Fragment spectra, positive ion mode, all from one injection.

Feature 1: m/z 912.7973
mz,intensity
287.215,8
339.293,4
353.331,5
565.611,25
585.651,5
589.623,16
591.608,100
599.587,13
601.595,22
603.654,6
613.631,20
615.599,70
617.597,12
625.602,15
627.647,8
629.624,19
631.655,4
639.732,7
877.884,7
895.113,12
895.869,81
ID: Best ion formula, uncertain: C58H106NO6+. RT 1683 s.

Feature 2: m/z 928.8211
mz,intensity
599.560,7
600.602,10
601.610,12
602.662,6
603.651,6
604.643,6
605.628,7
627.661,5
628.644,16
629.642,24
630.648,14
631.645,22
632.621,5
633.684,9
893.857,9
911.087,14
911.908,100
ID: Best ion formula, uncertain: C59H108NO6+. The selected precursor is its M+2 isotope peak. RT 1685 s.

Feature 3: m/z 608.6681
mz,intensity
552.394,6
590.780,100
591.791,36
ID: Likely inorganic or metal-containing ion. A better scan would help confirm this. RT 1685 s.

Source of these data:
Source given for the study: soil microbial community
Acquired on: LTQ Orbitrap Velos Pro
Material: arid grassland soil
Method: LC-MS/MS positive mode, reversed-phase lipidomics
Time: 20 min after wet-up
Treatment: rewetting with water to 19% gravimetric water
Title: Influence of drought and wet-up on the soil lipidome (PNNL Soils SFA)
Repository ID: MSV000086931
